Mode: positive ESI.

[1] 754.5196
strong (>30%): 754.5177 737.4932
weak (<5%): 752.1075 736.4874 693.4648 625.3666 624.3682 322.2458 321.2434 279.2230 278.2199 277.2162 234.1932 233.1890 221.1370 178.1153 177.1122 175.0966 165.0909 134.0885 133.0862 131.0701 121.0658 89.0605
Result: Tentative composition C38H74NO13+. The selected precursor is its M+2 isotope peak. RT 1.0 min.

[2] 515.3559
strong (>30%): 515.3550 [C28H51O8+ (precursor)]
medium (5-30%): 403.2302 [C20H35O8+] 277.2151 [C18H29O2+] 233.1869 165.0901 [C10H13O2+]
weak (<5%): 401.9519 321.2618 [C17H37O5+] 321.2417 [C20H33O3+] 315.1779 [C16H27O6+] 297.1638 271.1491 [C21H19+] 265.1677 221.1330 [C17H17+] 209.1103 191.1015 177.1129 149.0926 147.0779 133.0876 128.0640 121.0657 [C8H9O+] 89.0682 89.0610 57.0701 [C4H9+]
Result: Tentatively CC(C)(C)CC(C)(C)c1ccc(OCCOCCOCCOCCOCCOCCOCCO)cc1 (C28H50O8, [M+H]+). RT 1.0 min.
Structure candidates for C28H50O8 [M+H]+, most likely first: 0.59 CC(C)(C)CC(C)(C)c1ccc(OCCOCCOCCOCCOCCOCCOCCO)cc1; 0.41 not listed

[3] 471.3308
strong (>30%): 471.3297 [C26H47O7+ (precursor)] 359.2050 [C18H31O7+]
medium (5-30%): 277.2161 [C18H29O2+] 233.1931 165.0913 [C10H13O2+] 133.0840 121.0640 [C8H9O+]
weak (<5%): 321.2423 [C20H33O3+] 315.1857 271.1502 235.1356 209.1159 [C12H17O3+] 177.1143 163.1134 147.0795 [C10H11O+] 118.0765 89.0605 77.0393 57.0723
Result: Tentatively CC(C)(C)CC(C)(C)c1ccc(OCCOCCOCCOCCOCCOCCO)cc1 (C26H46O7, [M+H]+). RT 1.1 min.
Structure candidates for C26H46O7 [M+H]+, most likely first: 0.69 CC(C)(C)CC(C)(C)c1ccc(OCCOCCOCCOCCOCCOCCO)cc1; 0.31 not listed

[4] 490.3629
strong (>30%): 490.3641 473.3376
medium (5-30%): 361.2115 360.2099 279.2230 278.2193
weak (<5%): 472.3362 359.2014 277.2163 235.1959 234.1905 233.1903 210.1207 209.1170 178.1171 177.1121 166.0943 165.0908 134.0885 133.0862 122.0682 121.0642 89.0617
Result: Tentative composition C26H50NO7+. The selected precursor is its M+2 isotope peak. RT 1.1 min.

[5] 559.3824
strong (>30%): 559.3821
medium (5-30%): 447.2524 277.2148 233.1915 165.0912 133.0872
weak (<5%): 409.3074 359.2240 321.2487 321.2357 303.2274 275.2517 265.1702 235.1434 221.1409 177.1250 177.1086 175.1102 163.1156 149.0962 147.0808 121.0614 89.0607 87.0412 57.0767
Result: Ion formula C30H55O9+; adduct and structure open. This ion alone may not settle the call. RT 1.0 min.

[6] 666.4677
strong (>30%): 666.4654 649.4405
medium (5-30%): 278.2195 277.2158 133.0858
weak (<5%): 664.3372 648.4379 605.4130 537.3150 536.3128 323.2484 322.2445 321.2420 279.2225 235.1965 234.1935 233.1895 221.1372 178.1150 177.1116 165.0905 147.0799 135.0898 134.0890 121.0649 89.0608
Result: Losses from the precursor: NH3 to 649.4405. Low-mass fragments fit 89.0608 C4H9O2+. No confident formula. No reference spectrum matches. RT 1.0 min.

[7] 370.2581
strong (>30%): 370.2575 [C20H36NO5+ (precursor)] 335.2232 [C20H31O4+] 241.1079 [C12H17O5+] 223.0938
medium (5-30%): 165.0940 121.0640 [C8H9O+] 57.0747
weak (<5%): 353.2423 231.1702 183.0931 151.0753 119.0491 [C8H7O+] 103.0400 [C4H7O3+] 93.0684
Result: Tentative composition C20H36NO5+. RT 1.1 min.

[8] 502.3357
strong (>30%): 502.3342 [C22H44N7O6+ (precursor)]
medium (5-30%): 485.3123 467.2989 [C22H39N6O5+] 373.1850 [C14H25N6O6+] 315.1828 277.2139 233.1909 [C16H25O+]
weak (<5%): 493.8171 427.3052 [C20H39N6O4+] 379.2429 355.1767 335.2177 [C15H31N2O6+] 321.2412 267.1211 235.1179 227.1254 [C8H15N6O2+] 209.1162 [C12H17O3+] 191.0937 165.0901 [C10H13O2+] 163.0954 [C7H15O4+] 147.0663 [C7H7N4+] 135.0817 133.0870 121.0638 [C8H9O+] 103.0386 [C4H7O3+] 89.0599 87.0457 57.0737
Result: Tentative composition C22H44N7O6+. The call may need more than this one scan. RT 1.0 min.

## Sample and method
Organism: Rattus norvegicus
Study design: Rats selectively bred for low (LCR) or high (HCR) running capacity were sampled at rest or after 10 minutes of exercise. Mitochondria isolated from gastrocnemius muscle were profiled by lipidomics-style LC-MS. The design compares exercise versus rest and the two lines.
Run details: material: isolated skeletal muscle mitochondria (gastrocnemius); method: positive mode; strain: high capacity runner (HCR); treatment: 10 minutes exercise
Project: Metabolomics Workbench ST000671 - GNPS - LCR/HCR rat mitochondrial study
